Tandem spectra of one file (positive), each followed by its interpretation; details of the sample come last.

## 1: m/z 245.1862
    245.1864/1000 (C12H25N2O3+ (precursor))
    228.1598/878 (C12H22NO3+ (NH3 lost))
    114.0915/820 (C6H12NO+ (piece *C(=O)CCCCCN))
    132.1021/257 (C6H14NO2+ (piece *NCCCCCC(=O)O))
    227.1755/138 (C12H23N2O2+ (H2O lost))
    96.0810/87 (C6H10N+ (C6H15NO3 lost))
    115.0755/41 (C6H11O2+ (piece *CCCCCC(=O)O))
    79.0546/32
    97.0650/30
    221.9311/28
    86.0965/24
    209.1652/23
    157.1009/21
    100.0755/21
    171.1163/20
    185.0960/19
    227.1073/18
Identity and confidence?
Likely N-(6-aminohexanoyl)-6-aminohexanoic acid, NCCCCCC(=O)NCCCCCC(=O)O (C12H24N2O3, [M+H]+). Likely class: Fatty Acyls. tR 137 s.
Chance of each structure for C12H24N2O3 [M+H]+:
N-(6-aminohexanoyl)-6-aminohexanoic acid, NCCCCCC(=O)NCCCCCC(=O)O (0.73)
none of these (0.27)

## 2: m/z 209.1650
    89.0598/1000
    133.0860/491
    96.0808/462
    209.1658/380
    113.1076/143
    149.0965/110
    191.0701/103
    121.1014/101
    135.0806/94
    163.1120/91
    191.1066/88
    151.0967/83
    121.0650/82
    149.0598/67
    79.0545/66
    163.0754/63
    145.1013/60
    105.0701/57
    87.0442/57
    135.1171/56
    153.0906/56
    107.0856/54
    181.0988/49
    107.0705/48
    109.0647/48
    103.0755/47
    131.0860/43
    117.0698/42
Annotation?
Ion formula probably C12H21N2O+. A better scan would help confirm this. Some main peaks are unassigned, so the spectrum may be mixed. tR 143 s.

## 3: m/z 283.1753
    89.0599/1000 (C4H9O2+ (piece *CCOCCO))
    133.0861/389 (C6H13O3+ (piece *CCOCCOCCO))
    283.1767/308 (C12H27O7+ (precursor))
    97.0649/182 (C6H9O+ (C6H18O6 lost))
    139.0758/169 (C8H11O2+ (C4H16O5 lost))
    99.0442/107 (C5H7O2+ (C7H20O5 lost))
    177.1124/107 (C8H17O4+ (piece *CCOCCOCCOCCO))
    221.0000/103
    93.0700/72 (C7H9+ (C5H18O7 lost))
    142.9348/61
    111.0809/49 (C7H11O+ (C5H16O6 lost))
    87.0442/46 (C4H7O2+ (C8H20O5 lost))
    119.0857/40 (C9H11+ (C3H16O7 lost))
    107.0852/38
    121.0651/38
    123.0807/33
    265.1194/32
    81.0703/31
    95.0493/30
    135.0813/28
    151.0759/27
    266.1036/27
    95.0857/25
    145.1014/24
    113.0601/23
    181.0851/23
    79.0546/22
    205.0853/22
Identity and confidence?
Likely Hexaethylene glycol, OCCOCCOCCOCCOCCOCCO (C12H26O7, [M+H]+). tR 144 s.
Chance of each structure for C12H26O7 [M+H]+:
Hexaethylene glycol, OCCOCCOCCOCCOCCOCCO (0.79)
none of these (0.21)

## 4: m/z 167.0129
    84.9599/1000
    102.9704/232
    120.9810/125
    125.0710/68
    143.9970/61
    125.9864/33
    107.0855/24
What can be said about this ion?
Likely inorganic or metal-containing ion. tR 144 s.

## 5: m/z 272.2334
    227.1758/1000 (C12H23N2O2+ (C2H7N lost))
    87.0442/209 (C4H7O2+ (C10H23N3 lost))
    209.1652/157 (C12H21N2O+ (C2H9NO lost))
    96.0809/59 (C6H10N+ (C8H20N2O2 lost))
    114.0914/43 (C6H12NO+ (C8H18N2O lost))
    219.1227/42
    131.0704/33
    86.0966/28
Annotation?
Ion formula probably C14H30N3O2+. A better scan would help confirm this. tR 146 s.

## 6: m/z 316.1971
    87.0443/1000 (C4H7O2+)
    175.0968/250
    316.1924/131
    131.0704/61 (C6H11O3+ (C6H19NO5 lost))
    263.1501/55 (C12H23O6+ (2 H2O + NH3 lost))
    89.0597/34
    157.0862/27
Which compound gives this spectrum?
Ion formula probably C12H30NO8+. tR 149 s.

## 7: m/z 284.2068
    239.1494/1000 (C10H23O6+ (C2H7N lost))
    89.0599/542 (C4H9O2+ (C8H21NO4 lost))
    133.0861/489 (C6H13O3+ (C6H17NO3 lost))
    103.0391/94 (C4H7O3+ (C8H23NO3 lost))
    177.1125/74
    151.0967/46 (C6H15O4+ (C6H15NO2 lost))
    99.0443/43 (C5H7O2+ (C7H23NO4 lost))
    221.1021/39
    195.1232/36
    117.0547/32
    87.0443/29
    103.0755/27
    266.1759/24
Identity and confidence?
Tentatively 3,6,9,12,15-Pentaoxaheptadecan-1-ol, CCOCCOCCOCCOCCOCCO (C12H26O6, [M+NH4]+). Likely class: Organooxygen compounds. tR 153 s.
Chance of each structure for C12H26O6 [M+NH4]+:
3,6,9,12,15-Pentaoxaheptadecan-1-ol, CCOCCOCCOCCOCCOCCO (0.54)
none of these (0.46)

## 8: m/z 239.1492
    89.0599/1000 (C4H9O2+ (C6H14O4 lost))
    216.0547/509
    133.0862/466 (C6H13O3+ (C4H10O3 lost))
    84.9599/166
    198.0438/111
    234.0647/92
    105.0337/89 (C7H5O+ (C3H18O5 lost))
    188.0594/75
    163.0752/61
    179.1061/57
    161.0964/41
    221.1313/38
    193.1221/37
    137.0962/34
    137.0600/32
    221.1157/32
    195.1221/30
    177.1131/30
    105.0699/29
    151.0755/29
    151.0961/28
    175.1121/27
    102.9705/27
    139.0752/26
    119.0857/25
    165.0912/25
    95.0854/25
    107.0856/25
Identity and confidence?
Tentatively pentaethylene glycol, OCCOCCOCCOCCOCCO (C10H22O6, [M+H]+). Likely class: Organooxygen compounds. tR 160 s.
Chance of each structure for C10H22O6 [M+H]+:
pentaethylene glycol, OCCOCCOCCOCCOCCO (0.63)
none of these (0.37)

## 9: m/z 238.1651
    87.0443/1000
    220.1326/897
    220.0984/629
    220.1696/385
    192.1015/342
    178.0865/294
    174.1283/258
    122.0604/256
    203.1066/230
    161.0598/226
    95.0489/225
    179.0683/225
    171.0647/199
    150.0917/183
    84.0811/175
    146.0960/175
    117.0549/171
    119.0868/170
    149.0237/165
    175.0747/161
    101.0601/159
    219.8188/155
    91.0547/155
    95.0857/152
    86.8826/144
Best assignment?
Ion formula probably C10H24NO5+. Another ion of the same compound would help confirm this. tR 163 s.

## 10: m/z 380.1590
    283.1756/1000 (C12H27O7+ (H3NO3S lost))
    89.0599/594 (C4H9O2+)
    133.0861/431 (C6H13O3+)
    177.1124/129 (C8H17O4+)
    300.2019/29
    195.1234/26
    239.1493/26
    114.0914/20
Best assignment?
Tentatively O=S(=O)(O)OCCOCCOCCOCCOCCOCCO (C12H26O10S, [M+NH4]+). Likely class: Organic sulfuric acids and derivatives. tR 164 s.
Chance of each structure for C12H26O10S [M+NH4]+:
O=S(=O)(O)OCCOCCOCCOCCOCCOCCO (0.51)
none of these (0.49)

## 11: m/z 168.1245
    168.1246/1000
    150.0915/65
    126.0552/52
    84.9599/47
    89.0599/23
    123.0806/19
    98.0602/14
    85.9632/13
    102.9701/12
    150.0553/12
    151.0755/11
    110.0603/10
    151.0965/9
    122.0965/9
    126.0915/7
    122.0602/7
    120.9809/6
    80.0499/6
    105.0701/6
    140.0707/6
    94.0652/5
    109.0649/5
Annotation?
By mass alone: 126.0915 C7H12NO+, 123.0806 C8H11O+, 122.0965 C8H12N+, 110.0603 C6H8NO+, 109.0649 C7H9O+, 98.0602 C5H8NO+, 94.0652 C6H8N+. No formula scored well. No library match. tR 166 s.

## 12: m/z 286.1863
    87.0442/1000 (C4H7O2+ (C7H21NO5 lost))
    219.1231/241 (C10H19O5+ (CH9NO2 lost))
    131.0704/187 (C6H11O3+ (C5H17NO4 lost))
    237.1335/57 (C10H21O6+ (CH7NO lost))
    114.0915/27
    89.0598/21
Identity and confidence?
Likely formula C11H24O7 ([M+NH4]+, ion C11H28NO7+). tR 169 s.
Chance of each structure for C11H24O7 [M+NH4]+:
COC(O)COCCOCCOCCOCCO (0.15)
none of these (0.85)

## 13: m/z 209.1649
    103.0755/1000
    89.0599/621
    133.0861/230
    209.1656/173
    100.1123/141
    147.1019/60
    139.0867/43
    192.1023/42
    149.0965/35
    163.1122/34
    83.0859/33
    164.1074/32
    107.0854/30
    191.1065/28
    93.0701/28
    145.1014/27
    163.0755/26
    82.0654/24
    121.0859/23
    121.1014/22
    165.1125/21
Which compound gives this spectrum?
Ion formula C12H21N2O+; adduct and structure open. A better scan would help confirm this. Some main peaks are unassigned, so the spectrum may be mixed. tR 170 s.

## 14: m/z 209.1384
    103.0754/1000 (C5H11O2+ (piece *CCOCCOC))
    89.0599/576 (C4H9O2+ (C5H12O3 lost))
    133.0861/208 (C6H13O3+ (C3H8O2 lost))
    100.1122/90
    209.1371/77 (C9H21O5+ (precursor))
    147.1018/55 (C7H15O3+ (piece *CCOCCOCCOC))
    192.1025/25
    121.0863/23
    165.1127/22
    149.0968/21
    139.0865/20
Annotation?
Likely COCCOCCOCCOCCO (C9H20O5, [M+H]+). Likely class: Organooxygen compounds. tR 175 s.
Chance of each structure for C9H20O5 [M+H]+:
COCCOCCOCCOCCO (0.82)
none of these (0.18)

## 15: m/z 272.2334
    227.1757/1000 (C12H23N2O2+ (C2H7N lost))
    100.1122/471 (C6H14N+ (C8H16N2O2 lost))
    209.1651/257 (C12H21N2O+ (C2H9NO lost))
    114.0915/192 (C6H12NO+ (C8H18N2O lost))
Identity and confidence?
Ion formula probably C14H30N3O2+. A better scan would help confirm this. tR 176 s.

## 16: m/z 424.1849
    327.2018/1000 (C14H31O8+ (H3NO3S lost))
    89.0599/808 (C4H9O2+)
    133.0861/650 (C6H13O3+)
    177.1124/173 (C8H17O4+)
    344.2284/78
    283.1749/40
    239.1498/38
    221.1386/36
    87.0442/27
Annotation?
Tentatively O=S(=O)(O)OCCOCCOCCOCCOCCOCCOCCO (C14H30O11S, [M+NH4]+). Likely class: Organic sulfuric acids and derivatives. tR 187 s.
Chance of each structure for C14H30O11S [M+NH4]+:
O=S(=O)(O)OCCOCCOCCOCCOCCOCCOCCO (0.59)
none of these (0.41)

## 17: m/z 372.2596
    89.0599/1000 (C4H9O2+)
    103.0391/970 (C4H7O3+)
    133.0861/959 (C6H13O3+)
    327.2018/690 (C14H31O8+ (C2H7N lost))
    99.0442/257 (C5H7O2+)
    177.1131/194 (C8H17O4+ (C8H21NO4 lost))
    87.0443/167 (C4H7O2+)
    147.0650/151 (C6H11O4+)
    114.0915/142
    279.1441/122
    337.1289/113
    235.1182/104
    117.0546/91 (C5H9O3+)
    239.1513/84
    355.1341/84
    319.1173/81
    103.0755/80 (C5H11O2+)
    191.0911/73 (C8H15O5+ (C8H23NO3 lost))
    291.1241/72
    273.1135/64
    372.2611/62 (C16H38NO8+ (precursor))
    195.1225/57 (C8H19O5+ (C8H19NO3 lost))
    161.0450/54 (C6H9O5+)
    319.1537/53
    227.1763/48
    121.0862/45 (C5H13O3+)
    337.1645/44
    283.1755/43 (C12H27O7+ (C4H11NO lost))
Which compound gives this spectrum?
Likely formula C16H34O8 ([M+NH4]+, ion C16H38NO8+). tR 188 s.
Chance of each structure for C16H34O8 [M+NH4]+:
CCOCCOCCOCCOCCOCCOCCOCCO (0.13)
none of these (0.87)

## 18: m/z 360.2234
    87.0443/1000 (C4H7O2+)
    131.0704/280 (C6H11O3+)
    360.2184/122
    219.1231/116
    89.0599/107 (C4H9O2+)
    113.0598/75 (C6H9O2+)
    175.0971/48 (C8H15O4+ (C6H19NO5 lost))
    307.1759/47 (C14H27O7+ (2 H2O + NH3 lost))
    95.0493/38
    133.0858/37
    325.1291/30
    117.0912/29
    307.1186/21
    279.1230/20
Best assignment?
Ion formula probably C14H34NO9+. Another ion of the same compound would help confirm this. tR 190 s.

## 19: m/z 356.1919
    103.0391/1000 (C4H7O3+)
    338.2434/478
    265.1289/477 (C11H21O7+ (C3H9NO2 lost))
    356.1869/470
    99.0441/380 (C5H7O2+)
    321.1348/316
    339.1471/300
    87.0443/297 (C4H7O2+)
    320.2330/282
    101.0600/257 (C5H9O2+)
    114.0915/254
    111.0443/238 (C6H7O2+)
    103.0754/204 (C5H11O2+)
    303.1232/191
    143.0706/187 (C7H11O3+)
    275.1283/185
    311.1316/162
    339.1095/158
    89.0599/150 (C4H9O2+)
    311.1629/132
    117.0549/117 (C5H9O3+)
    133.0860/112 (C6H13O3+)
    303.1588/109
    147.0654/105 (C6H11O4+)
    338.1233/105
    235.1187/103 (C10H19O6+ (C4H11NO3 lost))
    321.1699/101
    191.0917/99 (C8H15O5+ (C6H15NO4 lost))
Annotation?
Ion formula probably C14H30NO9+. A better scan would help confirm this. tR 191 s.

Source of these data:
Source given for the study: environmental samples
MS platform: Q Exactive
Study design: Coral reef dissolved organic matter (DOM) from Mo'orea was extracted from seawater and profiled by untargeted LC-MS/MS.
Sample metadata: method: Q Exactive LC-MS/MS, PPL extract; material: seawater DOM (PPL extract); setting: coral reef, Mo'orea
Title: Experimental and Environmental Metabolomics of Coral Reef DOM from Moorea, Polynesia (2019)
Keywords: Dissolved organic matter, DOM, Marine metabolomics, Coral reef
